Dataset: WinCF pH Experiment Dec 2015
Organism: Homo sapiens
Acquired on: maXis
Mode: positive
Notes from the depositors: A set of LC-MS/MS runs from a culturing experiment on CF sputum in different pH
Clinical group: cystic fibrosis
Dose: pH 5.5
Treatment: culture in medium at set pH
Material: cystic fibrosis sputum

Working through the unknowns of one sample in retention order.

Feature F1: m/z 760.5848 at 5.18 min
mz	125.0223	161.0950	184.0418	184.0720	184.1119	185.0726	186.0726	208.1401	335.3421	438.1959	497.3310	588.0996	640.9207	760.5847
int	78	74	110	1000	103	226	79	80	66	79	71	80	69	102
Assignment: Tentative composition C42H83NO8P+. A better scan would help confirm this.
Fragment ions: 125.0223 C6H5O3+; 161.0950 C11H13O+; 184.0720 C5H15NO4P+; 184.1119 C13H14N+; 760.5847 C42H83NO8P+ precursor

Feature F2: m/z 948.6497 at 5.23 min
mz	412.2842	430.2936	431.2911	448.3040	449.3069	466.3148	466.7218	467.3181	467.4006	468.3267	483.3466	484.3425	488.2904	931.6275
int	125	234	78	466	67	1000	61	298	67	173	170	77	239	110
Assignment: Tentative composition C52H90N3O12+. Another ion of the same compound would help confirm this.
Fragment ions: 412.2842 C26H38NO3+; 430.2936 C26H40NO4+; 448.3040 C26H42NO5+; 466.3148 C26H44NO6+; 467.4006 C31H51N2O+; 483.3466 C31H47O4+; 484.3425 C30H46NO4+; 931.6275 C52H87N2O12+

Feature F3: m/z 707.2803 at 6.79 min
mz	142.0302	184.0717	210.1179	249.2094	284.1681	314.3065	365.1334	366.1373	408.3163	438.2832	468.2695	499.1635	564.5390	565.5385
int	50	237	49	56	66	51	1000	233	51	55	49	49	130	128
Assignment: Tentative composition C40H44NaO10+. Another ion of the same compound would help confirm this.
Fragment ions: 184.0717 C9H12O4+•

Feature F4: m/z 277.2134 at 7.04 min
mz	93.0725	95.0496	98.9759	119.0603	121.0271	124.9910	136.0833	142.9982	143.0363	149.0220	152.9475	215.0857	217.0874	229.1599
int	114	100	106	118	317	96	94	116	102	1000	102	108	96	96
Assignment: Tentative composition C18H29O2+. A better scan would help confirm this. Much of the strong signal is not assigned to this ion.

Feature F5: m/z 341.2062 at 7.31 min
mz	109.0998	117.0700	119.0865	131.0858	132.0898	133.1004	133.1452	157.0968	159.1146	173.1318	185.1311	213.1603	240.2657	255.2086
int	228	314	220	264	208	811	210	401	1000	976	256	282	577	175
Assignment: Tentative composition C20H30NaO3+.
Fragment ions: 109.0998 C8H13+; 117.0700 C9H9+; 131.0858 C10H11+; 133.1004 C10H13+; 173.1318 C13H17+; 185.1311 C14H17+

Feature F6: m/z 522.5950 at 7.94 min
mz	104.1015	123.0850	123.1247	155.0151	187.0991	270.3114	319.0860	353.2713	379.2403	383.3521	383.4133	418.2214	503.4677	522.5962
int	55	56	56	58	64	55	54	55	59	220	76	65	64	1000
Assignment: Tentative composition C36H76N+.

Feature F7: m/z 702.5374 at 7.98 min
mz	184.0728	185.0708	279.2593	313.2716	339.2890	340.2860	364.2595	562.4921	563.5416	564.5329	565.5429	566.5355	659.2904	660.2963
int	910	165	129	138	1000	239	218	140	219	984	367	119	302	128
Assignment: Tentative composition C39H77NO7P+. Likely class: Glycerophospholipids.
Fragment ions: 184.0728 C5H15NO4P+; 313.2716 C19H37O3+; 339.2890 C21H39O3+; 562.4921 C32H69NO4P+; 563.5416 C37H71O3+; 564.5329 C36H70NO3+

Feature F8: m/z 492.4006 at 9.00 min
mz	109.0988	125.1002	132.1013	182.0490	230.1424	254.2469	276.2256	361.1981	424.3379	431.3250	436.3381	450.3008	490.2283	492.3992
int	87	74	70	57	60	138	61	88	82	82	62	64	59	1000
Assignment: Tentative composition C28H55NNaO4+. Another ion of the same compound would help confirm this.

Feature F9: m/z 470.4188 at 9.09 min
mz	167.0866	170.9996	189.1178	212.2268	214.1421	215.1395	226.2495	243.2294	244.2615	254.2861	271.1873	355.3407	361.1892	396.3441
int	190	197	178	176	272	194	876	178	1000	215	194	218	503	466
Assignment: Tentative composition C28H56NO4+. Much of the strong signal is not assigned to this ion.

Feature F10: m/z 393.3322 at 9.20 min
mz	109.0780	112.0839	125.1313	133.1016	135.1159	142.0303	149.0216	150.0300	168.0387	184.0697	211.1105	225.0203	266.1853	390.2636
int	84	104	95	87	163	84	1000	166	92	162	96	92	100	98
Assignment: Fragments with one fitting formula: 168.0387 C6H6N3O3+, 135.1159 C10H15+, 133.1016 C10H13+, 125.1313 C9H17+. Formula: undetermined. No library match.

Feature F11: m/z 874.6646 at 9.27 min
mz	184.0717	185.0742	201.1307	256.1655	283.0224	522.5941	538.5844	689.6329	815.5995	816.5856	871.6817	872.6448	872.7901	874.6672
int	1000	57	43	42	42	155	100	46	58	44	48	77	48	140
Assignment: Likely the lipid PC O-44:7 (C52H92NO7P, [M+H]+).
Fragment ions: 184.0717 C5H15NO4P+; 256.1655 C10H27NO4P+; 522.5941 C36H76N+; 816.5856 C48H83NO7P+; 874.6672 C52H93NO7P+ precursor

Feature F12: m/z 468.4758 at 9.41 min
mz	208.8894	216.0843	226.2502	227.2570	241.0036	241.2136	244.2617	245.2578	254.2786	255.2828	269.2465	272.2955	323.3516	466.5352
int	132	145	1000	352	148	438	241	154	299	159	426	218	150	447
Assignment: Tentative composition C30H62NO2+. Much of the strong signal is not assigned to this ion.

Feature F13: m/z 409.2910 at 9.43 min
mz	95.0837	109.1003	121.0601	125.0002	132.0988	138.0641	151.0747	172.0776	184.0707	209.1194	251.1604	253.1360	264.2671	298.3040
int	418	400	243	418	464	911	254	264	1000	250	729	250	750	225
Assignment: Fragments with one fitting formula: 109.1003 C8H13+. Formula: undetermined. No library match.

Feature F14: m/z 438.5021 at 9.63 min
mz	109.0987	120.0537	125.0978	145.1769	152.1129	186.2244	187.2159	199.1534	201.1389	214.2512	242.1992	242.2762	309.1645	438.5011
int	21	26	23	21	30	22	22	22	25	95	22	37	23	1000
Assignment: Tentative composition C30H64N+.

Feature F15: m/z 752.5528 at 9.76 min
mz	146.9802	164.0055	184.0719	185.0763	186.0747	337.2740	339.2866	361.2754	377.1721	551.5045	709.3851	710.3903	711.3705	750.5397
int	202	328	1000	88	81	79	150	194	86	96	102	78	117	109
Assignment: Tentative composition C43H79NO7P+. Likely class: Glycerophospholipids.
Fragment ions: 184.0719 C5H15NO4P+; 337.2740 C21H37O3+; 339.2866 C21H39O3+; 361.2754 C26H35N+•

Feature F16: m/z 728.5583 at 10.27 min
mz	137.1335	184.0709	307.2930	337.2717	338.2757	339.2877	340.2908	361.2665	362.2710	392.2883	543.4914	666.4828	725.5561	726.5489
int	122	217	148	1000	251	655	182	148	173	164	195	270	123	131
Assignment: Tentative composition C41H79NO7P+.
Fragment ions: 337.2717 C21H37O3+; 339.2877 C21H39O3+; 392.2883 C20H43NO4P+; 666.4828 C38H69NO6P+

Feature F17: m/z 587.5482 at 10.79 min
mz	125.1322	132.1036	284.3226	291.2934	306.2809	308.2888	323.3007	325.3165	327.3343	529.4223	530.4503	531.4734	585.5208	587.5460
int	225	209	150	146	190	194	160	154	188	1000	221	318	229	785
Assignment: Fragments with one fitting formula: 125.1322 C9H17+. Formula: undetermined. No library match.

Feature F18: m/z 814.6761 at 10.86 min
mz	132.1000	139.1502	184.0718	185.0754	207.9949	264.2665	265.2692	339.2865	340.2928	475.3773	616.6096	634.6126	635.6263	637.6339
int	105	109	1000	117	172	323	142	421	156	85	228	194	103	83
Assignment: Neutral losses: C6H12O6 to 634.6126. Formula: undetermined. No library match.

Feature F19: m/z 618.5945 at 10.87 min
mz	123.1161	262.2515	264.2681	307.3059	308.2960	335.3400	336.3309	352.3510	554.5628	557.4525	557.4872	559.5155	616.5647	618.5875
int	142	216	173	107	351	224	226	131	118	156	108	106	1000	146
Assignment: Fragments with one fitting formula: 123.1161 C9H15+. Formula: undetermined. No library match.

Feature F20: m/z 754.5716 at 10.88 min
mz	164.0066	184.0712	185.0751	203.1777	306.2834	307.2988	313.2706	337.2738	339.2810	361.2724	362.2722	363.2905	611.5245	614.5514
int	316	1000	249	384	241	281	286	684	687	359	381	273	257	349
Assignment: Tentative composition C43H81NO7P+. Likely class: Glycerophospholipids.
Fragment ions: 184.0712 C9H12O4+•; 203.1777 C15H23+; 307.2988 C21H39O+; 313.2706 C19H37O3+; 337.2738 C21H37O3+; 361.2724 C23H37O3+; 614.5514 C40H72NO3+

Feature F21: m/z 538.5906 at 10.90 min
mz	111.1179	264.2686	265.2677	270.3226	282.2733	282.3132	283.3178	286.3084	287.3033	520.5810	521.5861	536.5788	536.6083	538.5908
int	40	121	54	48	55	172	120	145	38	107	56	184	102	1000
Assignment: Tentative composition C36H76NO+.

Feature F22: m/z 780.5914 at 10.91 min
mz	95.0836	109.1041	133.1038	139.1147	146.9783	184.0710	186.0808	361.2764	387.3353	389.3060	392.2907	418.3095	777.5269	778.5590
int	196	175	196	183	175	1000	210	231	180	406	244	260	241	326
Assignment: Formula: undetermined. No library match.

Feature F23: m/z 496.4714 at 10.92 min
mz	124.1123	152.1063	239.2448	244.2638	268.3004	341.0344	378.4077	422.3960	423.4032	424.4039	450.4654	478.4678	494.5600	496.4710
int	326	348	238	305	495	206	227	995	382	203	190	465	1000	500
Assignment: Neutral losses: CH2O2 to 450.4654. Fragments with one fitting formula: 124.1123 C8H14N+. Formula: undetermined. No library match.

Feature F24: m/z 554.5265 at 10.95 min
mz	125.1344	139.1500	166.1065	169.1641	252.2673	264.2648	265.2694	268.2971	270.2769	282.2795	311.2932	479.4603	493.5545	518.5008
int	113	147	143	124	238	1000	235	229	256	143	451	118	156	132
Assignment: Tentative composition C38H68NO+. Much of the strong signal is not assigned to this ion.

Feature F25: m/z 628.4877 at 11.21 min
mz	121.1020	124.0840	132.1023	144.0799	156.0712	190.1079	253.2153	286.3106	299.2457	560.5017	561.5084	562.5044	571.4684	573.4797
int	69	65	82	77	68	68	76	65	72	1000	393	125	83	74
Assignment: Fragments with one fitting formula: 144.0799 C10H10N+, 132.1023 C6H14NO2+. Formula: undetermined. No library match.

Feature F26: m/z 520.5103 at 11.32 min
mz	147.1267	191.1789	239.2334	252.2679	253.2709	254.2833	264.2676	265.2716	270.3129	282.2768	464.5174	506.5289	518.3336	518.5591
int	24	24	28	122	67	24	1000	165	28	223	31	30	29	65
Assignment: Tentatively the lipid Cer 34:1;O2 (C34H67NO3, [M+H-H2O]+).
Fragment ions: 252.2679 C17H34N+; 264.2676 C18H34N+; 282.2768 C18H36NO+

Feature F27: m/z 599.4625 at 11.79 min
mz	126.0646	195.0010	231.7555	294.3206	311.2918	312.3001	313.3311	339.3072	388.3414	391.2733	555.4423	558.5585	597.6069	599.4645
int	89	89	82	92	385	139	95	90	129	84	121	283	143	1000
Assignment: Formula: undetermined. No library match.

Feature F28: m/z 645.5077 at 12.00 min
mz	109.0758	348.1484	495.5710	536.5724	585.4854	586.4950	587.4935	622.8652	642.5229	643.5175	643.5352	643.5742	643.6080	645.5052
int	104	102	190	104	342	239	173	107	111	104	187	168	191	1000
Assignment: Neutral losses: C2H4O2 to 585.4854. Fragments with one fitting formula: 109.0758 C6H9N2+. Formula: undetermined. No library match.

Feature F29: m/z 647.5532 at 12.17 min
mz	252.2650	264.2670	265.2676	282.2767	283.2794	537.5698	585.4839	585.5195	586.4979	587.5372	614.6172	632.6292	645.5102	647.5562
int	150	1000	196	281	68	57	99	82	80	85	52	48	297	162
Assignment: Tentative formulas, best first: C36H75N2O7+ 0.12. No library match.
